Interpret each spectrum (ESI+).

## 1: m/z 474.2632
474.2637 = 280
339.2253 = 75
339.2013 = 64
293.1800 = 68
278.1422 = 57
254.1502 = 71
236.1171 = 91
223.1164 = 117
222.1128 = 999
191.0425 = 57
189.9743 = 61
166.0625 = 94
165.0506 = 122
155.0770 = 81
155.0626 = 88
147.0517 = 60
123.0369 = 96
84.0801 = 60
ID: Tentative composition C25H36N3O6+. This scan alone may not settle the call. Observed at 36 s.

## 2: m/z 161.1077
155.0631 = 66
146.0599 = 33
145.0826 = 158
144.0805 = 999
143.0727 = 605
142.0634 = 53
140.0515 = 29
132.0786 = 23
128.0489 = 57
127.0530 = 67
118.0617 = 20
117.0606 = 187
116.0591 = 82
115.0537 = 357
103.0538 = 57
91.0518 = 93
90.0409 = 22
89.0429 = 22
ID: Likely Tryptamine, NCCc1c[nH]c2ccccc12 (C10H12N2, [M+H]+). Confidence 0.81. Observed at 40 s.
Annotated peaks: 144.0805 C10H10N+ (NH3 lost) | 143.0727 C10H9N+• | 115.0537 C9H7+ (CH6N2 lost) | 103.0538 C8H7+ (C2H6N2 lost)
Ranked candidates for C10H12N2 [M+H]+: Tryptamine, NCCc1c[nH]c2ccccc12 (81%) | something else (19%)

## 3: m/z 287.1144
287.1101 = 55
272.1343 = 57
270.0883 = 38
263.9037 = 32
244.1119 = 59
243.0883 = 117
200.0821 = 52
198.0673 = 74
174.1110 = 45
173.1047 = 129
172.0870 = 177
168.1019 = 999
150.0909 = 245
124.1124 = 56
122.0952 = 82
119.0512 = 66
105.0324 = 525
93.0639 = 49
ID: Composition C14H15N4O3+; not identified further. Observed at 52 s.

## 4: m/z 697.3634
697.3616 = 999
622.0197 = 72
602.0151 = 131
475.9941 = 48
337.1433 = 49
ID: Tentative composition C37H51N4O9+. What was isolated is the M+2 isotope of that ion. Observed at 75 s.

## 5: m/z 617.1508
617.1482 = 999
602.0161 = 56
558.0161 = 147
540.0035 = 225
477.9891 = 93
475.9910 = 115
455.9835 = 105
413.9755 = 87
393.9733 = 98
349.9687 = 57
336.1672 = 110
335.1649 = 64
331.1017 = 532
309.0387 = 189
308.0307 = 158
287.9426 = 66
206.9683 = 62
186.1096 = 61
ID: [M+Na]+ of C27H30O15: kaempferol-3-O-rutinoside, CC1OC(OCC2OC(Oc3c(-c4ccc(O)cc4)oc4cc(O)cc(O)c4c3=O)C(O)C(O)C2O)C(O)C(O)C1O, or an isomer much like it. Observed at 84 s.

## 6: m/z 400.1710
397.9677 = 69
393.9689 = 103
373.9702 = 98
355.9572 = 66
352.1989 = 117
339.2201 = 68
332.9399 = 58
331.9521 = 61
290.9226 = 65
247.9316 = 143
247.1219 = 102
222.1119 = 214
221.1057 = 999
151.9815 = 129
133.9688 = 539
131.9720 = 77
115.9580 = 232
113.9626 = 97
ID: Likely Quetiapine Sulfoxide, [O-][S+]1c2ccccc2N=C(N2CCN(CCOCCO)CC2)c2ccccc21 or a close isomer (C21H25N3O3S, [M+H]+). Likely class: Benzothiazepines. Confidence 0.89. Observed at 89 s.
Annotated peaks: 352.1989 C21H26N3O2+ (OS lost) | 247.1219 C17H15N2+ (C4H11NO3S lost) | 221.1057 C15H13N2+ (C6H13NO3S lost)
Ranked candidates for C21H25N3O3S [M+H]+: Quetiapine Sulfoxide, [O-][S+]1c2ccccc2N=C(N2CCN(CCOCCO)CC2)c2ccccc21 (44%) | [O-][N+]1(CCOCCO)CCN(C2=Nc3ccccc3Sc3ccccc32)CC1 (7%) | something else (49%)

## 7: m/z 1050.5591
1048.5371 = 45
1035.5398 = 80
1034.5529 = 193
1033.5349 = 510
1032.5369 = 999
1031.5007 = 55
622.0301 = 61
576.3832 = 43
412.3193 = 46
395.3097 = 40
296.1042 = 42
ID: Tentative composition C50H84NO22+. This scan alone may not settle the call. Confidence 0.64. Observed at 100 s.
Annotated peaks: 1032.5369 C50H82NO21+ (H2O lost) | 412.3193 C27H42NO2+ | 296.1042 C21H14NO+
Ranked candidates for C50H83NO22 [M+H]+: Lycoperoside H, CC1CNC2C(C)C3C(CC4C5CCC6CC(OC7OC(CO)C(OC8OC(CO)C(O)C(OC9OCC(O)C(O)C9O)C8OC8OC(CO)C(O)C(O)C8O)C(O)C7O)CCC6(C)C5CCC43C)OC2(O)C1 (10%) | CC1CNC2(OC3CC4C5CCC6CC(OC7OC(CO)C(OC8OC(CO)C(O)C(OC9OCC(O)C(O)C9O)C8OC8OC(CO)C(O)C(O)C8O)C(O)C7O)CCC6(C)C5CCC4(C)C3C2C)C(O)C1 (in silico) (8%) | something else (82%)

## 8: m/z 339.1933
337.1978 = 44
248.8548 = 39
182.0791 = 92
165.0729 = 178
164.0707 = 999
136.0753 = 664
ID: By mass alone: 136.0753 C8H10NO+. Formula candidates: C17H27N2O5+ (score 0.27, explains 62%). Observed at 120 s.

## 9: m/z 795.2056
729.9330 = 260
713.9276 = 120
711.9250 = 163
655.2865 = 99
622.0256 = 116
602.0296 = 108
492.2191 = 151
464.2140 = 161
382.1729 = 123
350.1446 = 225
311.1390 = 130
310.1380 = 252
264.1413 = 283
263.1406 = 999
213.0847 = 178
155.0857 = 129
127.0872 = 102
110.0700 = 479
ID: By mass alone: 155.0857 C12H11+, 110.0700 C5H8N3+. Observed at 129 s.

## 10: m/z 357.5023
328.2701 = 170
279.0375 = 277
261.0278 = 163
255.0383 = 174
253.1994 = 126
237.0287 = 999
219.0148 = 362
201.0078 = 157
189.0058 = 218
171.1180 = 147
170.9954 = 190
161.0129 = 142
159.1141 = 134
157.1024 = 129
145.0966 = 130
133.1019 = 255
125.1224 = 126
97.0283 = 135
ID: By mass alone: 145.0966 C6H13N2O2+, 97.0283 C5H5O2+. Observed at 160 s.

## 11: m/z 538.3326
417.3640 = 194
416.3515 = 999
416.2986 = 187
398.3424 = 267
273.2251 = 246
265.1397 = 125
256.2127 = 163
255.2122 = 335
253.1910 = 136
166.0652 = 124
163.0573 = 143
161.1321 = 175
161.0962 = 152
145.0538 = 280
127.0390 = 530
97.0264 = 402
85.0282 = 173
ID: By mass alone: 161.1321 C12H17+, 127.0390 C6H7O3+, 85.0282 C4H5O2+. Formula candidates: C28H48N3O5S+ (score 0.09, explains 88%). Observed at 162 s.

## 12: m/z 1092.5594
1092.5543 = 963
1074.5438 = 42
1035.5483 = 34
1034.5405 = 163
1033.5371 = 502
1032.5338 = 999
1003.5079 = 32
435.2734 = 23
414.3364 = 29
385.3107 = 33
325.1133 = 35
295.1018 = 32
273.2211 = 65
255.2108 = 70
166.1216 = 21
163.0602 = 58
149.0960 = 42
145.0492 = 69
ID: Tentative composition C52H86NO23+. Confidence 0.53. Observed at 163 s.
Annotated peaks: 1092.5543 C52H86NO23+ precursor | 1074.5438 C52H84NO22+ (H2O lost) | 1033.5371 C50H83NO21+• | 1032.5338 C50H82NO21+ (C2H4O2 lost) | 273.2211 C19H29O+ | 255.2108 C19H27+ | 163.0602 C6H11O5+ | 149.0960 C10H13O+ | 145.0492 C6H9O4+
Ranked candidates for C52H85NO23 [M+H]+: CC(=O)OC1CC(C)CNC12OC1CC3C4CCC5CC(OC6OC(CO)C(OC7OC(CO)C(O)C(OC8OCC(O)C(O)C8O)C7OC7OC(CO)C(O)C(O)C7O)C(O)C6O)CCC5(C)C4CCC3(C)C1C2C (40%) | something else (60%)

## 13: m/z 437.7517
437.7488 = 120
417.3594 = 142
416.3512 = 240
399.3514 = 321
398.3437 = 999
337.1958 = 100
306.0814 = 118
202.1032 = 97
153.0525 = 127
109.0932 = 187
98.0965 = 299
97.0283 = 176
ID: By mass alone: 98.0965 C6H12N+, 97.0283 C5H5O2+. Observed at 172 s.

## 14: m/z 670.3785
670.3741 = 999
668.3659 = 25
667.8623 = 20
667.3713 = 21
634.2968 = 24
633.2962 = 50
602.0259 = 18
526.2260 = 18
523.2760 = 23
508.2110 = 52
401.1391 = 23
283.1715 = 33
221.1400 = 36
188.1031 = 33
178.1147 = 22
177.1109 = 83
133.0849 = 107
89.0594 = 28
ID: By mass alone: 89.0594 C4H9O2+. Observed at 178 s.

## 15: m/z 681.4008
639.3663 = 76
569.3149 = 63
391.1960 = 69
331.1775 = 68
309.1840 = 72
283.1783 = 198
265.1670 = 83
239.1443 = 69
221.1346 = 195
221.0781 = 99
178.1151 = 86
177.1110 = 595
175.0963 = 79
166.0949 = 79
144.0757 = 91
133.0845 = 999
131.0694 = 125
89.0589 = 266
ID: By mass alone: 144.0757 C5H10N3O2+, 89.0589 C4H9O2+. Observed at 180 s.

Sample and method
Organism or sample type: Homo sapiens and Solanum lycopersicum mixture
Acquired on: maXis
Preparation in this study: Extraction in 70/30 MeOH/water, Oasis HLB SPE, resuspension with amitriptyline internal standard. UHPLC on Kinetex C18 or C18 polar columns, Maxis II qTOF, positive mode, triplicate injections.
Run details: extract: 70/30 methanol/water, SPE Oasis HLB; material: mixture of human serum (NIST SRM 1950), human fecal extracts and tomato seedling extract; serum percent: 40
Study: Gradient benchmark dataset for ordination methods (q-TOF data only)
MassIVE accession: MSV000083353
